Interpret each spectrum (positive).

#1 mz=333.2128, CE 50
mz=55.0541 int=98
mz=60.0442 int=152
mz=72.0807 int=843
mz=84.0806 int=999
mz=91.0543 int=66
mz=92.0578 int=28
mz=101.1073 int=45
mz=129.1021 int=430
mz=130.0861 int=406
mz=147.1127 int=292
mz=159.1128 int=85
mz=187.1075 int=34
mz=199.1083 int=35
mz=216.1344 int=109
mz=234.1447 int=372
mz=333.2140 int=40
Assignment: Tentatively valylseryllysine, CC(C)C(N)C(=O)NC(CO)C(=O)NC(CCCCN)C(=O)O or a related isomer (C14H28N4O5, [M+H]+). Likely class: Polypeptides. tR 804 s.
Ranked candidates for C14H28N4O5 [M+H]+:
- valylseryllysine, CC(C)C(N)C(=O)NC(CO)C(=O)NC(CCCCN)C(=O)O: 0.60
- not listed: 0.40

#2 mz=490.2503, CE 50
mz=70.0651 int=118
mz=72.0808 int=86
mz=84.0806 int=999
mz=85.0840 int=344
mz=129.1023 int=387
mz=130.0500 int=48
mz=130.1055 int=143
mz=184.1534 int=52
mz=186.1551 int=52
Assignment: Ion formula probably C20H36N5O9+. tR 804 s.

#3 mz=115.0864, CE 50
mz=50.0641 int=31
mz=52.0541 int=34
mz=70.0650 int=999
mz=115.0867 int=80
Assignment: Likely formula C5H10N2O ([M+H]+, ion C5H11N2O+). tR 803 s.
Ranked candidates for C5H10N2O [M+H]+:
- prolinamide, NC(=O)C1CCCN1: 0.30
- not listed: 0.70

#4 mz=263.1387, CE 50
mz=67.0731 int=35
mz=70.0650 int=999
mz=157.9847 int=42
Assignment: Likely formula C14H18N2O3 ([M+H]+, ion C14H19N2O3+). tR 799 s.
Ranked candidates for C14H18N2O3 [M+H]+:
- Prolylyphenylalanine, O=C(O)C(Cc1ccccc1)NC(=O)C1CCCN1: 0.29
- not listed: 0.71

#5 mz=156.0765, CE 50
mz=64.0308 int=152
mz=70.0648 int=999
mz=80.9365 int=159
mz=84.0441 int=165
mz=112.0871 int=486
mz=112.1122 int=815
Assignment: Tentatively histidine, NC(Cc1c[nH]cn1)C(=O)O (C6H9N3O2, [M+H]+). tR 798 s.
Ranked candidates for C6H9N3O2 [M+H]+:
- histidine, NC(Cc1c[nH]cn1)C(=O)O: 0.50
- not listed: 0.50

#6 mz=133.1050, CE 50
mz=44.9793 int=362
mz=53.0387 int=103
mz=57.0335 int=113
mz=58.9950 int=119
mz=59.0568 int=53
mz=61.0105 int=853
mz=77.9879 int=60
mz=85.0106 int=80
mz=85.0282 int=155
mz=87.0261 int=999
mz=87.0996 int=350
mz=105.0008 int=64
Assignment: Ion formula probably C6H14NO2+. The selected precursor is its M+1 isotope peak. The spectrum may be mixed. tR 798 s.

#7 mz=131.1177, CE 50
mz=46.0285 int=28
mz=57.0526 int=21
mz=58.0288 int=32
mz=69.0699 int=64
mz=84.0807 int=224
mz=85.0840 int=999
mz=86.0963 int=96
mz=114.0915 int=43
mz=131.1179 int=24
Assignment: Likely formula C6H14N2O ([M+H]+, ion C6H15N2O+). Some main peaks are unassigned, so the spectrum may be mixed. The spectrum may be mixed. tR 804 s.

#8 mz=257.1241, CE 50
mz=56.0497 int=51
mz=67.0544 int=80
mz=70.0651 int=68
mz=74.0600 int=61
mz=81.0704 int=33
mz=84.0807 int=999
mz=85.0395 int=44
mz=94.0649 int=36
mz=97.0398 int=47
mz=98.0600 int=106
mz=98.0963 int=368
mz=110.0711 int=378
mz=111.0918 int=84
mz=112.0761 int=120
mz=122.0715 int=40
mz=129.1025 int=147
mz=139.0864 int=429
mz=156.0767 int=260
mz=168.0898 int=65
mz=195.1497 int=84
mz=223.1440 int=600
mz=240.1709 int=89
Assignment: Likely formula C10H16N4O4 ([M+H]+, ion C10H17N4O4+). Likely class: Carboxylic acids and derivatives. This scan alone may not settle the call. The spectrum may be mixed. tR 801 s.
Ranked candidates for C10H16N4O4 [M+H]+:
- Thr-His, CC(O)C(N)C(=O)NC(Cc1cnc[nH]1)C(=O)O: 0.21
- not listed: 0.79

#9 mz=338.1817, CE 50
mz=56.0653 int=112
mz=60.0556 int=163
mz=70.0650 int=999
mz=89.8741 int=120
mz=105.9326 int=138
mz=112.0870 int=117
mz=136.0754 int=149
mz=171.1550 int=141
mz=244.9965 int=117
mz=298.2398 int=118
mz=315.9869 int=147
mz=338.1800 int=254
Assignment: Ion formula probably C15H24N5O4+. tR 800 s.
Ranked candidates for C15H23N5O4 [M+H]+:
- Kyotorphin, N=C(N)NCCCC(NC(=O)C(N)Cc1ccc(O)cc1)C(=O)O: 0.44
- Arginyltyrosine, N=C(N)NCCCC(N)C(=O)NC(Cc1ccc(O)cc1)C(=O)O: 0.05
- not listed: 0.51

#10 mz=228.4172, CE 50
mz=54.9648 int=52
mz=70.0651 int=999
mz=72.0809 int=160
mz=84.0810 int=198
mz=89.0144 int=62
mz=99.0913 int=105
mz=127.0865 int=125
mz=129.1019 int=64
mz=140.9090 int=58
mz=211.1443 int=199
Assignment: Not annotated. The spectrum may be mixed. tR 804 s.

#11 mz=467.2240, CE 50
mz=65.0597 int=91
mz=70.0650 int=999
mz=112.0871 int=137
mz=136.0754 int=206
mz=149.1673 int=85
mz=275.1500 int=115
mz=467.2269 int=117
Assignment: Tentatively Arg-Tyr-Glu, NC(N)=NCCCC(N)C(=O)NC(Cc1ccc(O)cc1)C(=O)NC(CCC(=O)O)C(=O)O or a related isomer (C20H30N6O7, [M+H]+). Likely class: Polypeptides. tR 801 s.
Ranked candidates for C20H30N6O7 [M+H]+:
- Arg-Tyr-Glu, NC(N)=NCCCC(N)C(=O)NC(Cc1ccc(O)cc1)C(=O)NC(CCC(=O)O)C(=O)O: 0.30
- not listed: 0.70

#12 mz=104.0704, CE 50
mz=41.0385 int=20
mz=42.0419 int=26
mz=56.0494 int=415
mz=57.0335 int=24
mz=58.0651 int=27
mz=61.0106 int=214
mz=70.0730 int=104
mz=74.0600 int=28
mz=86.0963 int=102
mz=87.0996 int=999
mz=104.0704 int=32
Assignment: Likely formula C4H9NO2 ([M+H]+, ion C4H10NO2+). Some main peaks are unassigned, so the spectrum may be mixed. The spectrum may be mixed. tR 798 s.

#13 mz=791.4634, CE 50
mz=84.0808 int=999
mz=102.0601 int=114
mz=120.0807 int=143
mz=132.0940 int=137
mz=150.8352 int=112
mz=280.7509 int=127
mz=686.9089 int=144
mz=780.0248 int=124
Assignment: By mass alone: 120.0807 C8H10N+, 84.0808 C5H10N+. tR 805 s.

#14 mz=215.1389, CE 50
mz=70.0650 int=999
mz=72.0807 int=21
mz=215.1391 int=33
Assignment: Likely H-Pro-Val-OH, CC(C)C(NC(=O)C1CCCN1)C(=O)O or a close isomer (C10H18N2O3, [M+H]+). Likely class: Carboxylic acids and derivatives. tR 803 s.
Ranked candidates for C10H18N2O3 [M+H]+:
- H-Pro-Val-OH, CC(C)C(NC(=O)C1CCCN1)C(=O)O: 0.78
- not listed: 0.22

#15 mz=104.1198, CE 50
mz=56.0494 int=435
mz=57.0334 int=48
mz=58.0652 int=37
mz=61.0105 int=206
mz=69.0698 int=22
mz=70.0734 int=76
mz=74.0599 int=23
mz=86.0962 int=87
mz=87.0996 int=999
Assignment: Not annotated. The spectrum may be mixed. tR 799 s.

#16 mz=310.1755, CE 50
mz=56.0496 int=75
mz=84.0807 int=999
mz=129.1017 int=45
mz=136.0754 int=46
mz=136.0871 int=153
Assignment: Tentatively H-Lys-Tyr-OH, NCCCCC(N)C(=O)NC(Cc1ccc(O)cc1)C(=O)O or a related isomer (C15H23N3O4, [M+H]+). Likely class: Carboxylic acids and derivatives. tR 803 s.
Ranked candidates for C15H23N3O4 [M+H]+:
- H-Lys-Tyr-OH, NCCCCC(N)C(=O)NC(Cc1ccc(O)cc1)C(=O)O: 0.68
- not listed: 0.32

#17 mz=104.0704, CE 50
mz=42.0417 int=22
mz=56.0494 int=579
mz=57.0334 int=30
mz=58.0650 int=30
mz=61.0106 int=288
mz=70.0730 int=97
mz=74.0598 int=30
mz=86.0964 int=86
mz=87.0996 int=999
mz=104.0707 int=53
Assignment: Likely formula C4H9NO2 ([M+H]+, ion C4H10NO2+). Some main peaks are unassigned, so the spectrum may be mixed. The spectrum may be mixed. tR 802 s.

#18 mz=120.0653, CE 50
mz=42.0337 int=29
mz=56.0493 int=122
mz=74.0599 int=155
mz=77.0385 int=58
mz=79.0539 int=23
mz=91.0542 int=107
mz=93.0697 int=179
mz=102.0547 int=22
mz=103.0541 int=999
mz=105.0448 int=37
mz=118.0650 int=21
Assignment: Ion formula C4H10NO3+; adduct and structure open. The spectrum may be mixed. tR 803 s.

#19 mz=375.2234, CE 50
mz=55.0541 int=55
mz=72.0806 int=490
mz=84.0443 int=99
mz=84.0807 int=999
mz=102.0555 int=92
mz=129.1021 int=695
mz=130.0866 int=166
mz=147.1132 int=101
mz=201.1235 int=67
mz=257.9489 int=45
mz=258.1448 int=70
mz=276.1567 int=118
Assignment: Tentatively glutamylvalyllysine, CC(C)C(NC(=O)C(N)CCC(=O)O)C(=O)NC(CCCCN)C(=O)O or a related isomer (C16H30N4O6, [M+H]+). tR 798 s.
Ranked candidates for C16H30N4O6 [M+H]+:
- glutamylvalyllysine, CC(C)C(NC(=O)C(N)CCC(=O)O)C(=O)NC(CCCCN)C(=O)O: 0.34
- not listed: 0.66

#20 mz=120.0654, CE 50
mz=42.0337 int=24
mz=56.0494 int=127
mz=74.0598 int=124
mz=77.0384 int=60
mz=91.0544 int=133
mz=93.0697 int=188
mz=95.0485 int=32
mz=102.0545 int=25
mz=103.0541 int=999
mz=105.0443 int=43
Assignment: Ion formula C4H10NO3+; adduct and structure open. The spectrum may be mixed. tR 798 s.

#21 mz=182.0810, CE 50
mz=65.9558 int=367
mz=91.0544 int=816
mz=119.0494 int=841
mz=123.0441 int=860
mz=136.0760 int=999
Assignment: Tentatively Tyrosine, NC(Cc1ccc(O)cc1)C(=O)O or a related isomer (C9H11NO3, [M+H]+). tR 799 s.
Ranked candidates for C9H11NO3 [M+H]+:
- Tyrosine, NC(Cc1ccc(O)cc1)C(=O)O: 0.42
- 3-Hydroxyphenylalanine, NC(Cc1cccc(O)c1)C(=O)O: 0.08
- o-Tyrosine, NC(Cc1ccccc1O)C(=O)O: 0.04
- not listed: 0.46

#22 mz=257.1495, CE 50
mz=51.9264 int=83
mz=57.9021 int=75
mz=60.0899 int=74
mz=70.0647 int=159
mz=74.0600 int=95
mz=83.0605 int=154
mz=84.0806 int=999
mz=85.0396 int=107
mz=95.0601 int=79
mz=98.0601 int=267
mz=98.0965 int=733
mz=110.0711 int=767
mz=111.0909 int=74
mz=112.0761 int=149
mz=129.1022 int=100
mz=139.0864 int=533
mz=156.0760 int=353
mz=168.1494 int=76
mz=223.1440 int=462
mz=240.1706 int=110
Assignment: Likely formula C12H20N2O4 ([M+H]+, ion C12H21N2O4+). Likely class: Carboxylic acids and derivatives. This scan alone may not settle the call. The spectrum may be mixed. tR 803 s.
Ranked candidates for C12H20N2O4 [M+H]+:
- CCC(C)C(NC(=O)CN1CCCC1=O)C(=O)O: 0.09
- CC(C)CC(NC(=O)C1CCCN1C=O)C(=O)O (in silico): 0.05
- CCC(C)C(NC(=O)C1CCCN1C=O)C(=O)O (in silico): 0.05
- CC(C)CC(NC(=O)CN1CCCC1=O)C(=O)O: 0.03
- not listed: 0.78

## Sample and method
Source: Escherichia coli
MS platform: Thermo Orbitrap Exploris 240
Strain: clinical isolate
Material: culture supernatant
Dose: 4x MIC
Time: 4 h
Data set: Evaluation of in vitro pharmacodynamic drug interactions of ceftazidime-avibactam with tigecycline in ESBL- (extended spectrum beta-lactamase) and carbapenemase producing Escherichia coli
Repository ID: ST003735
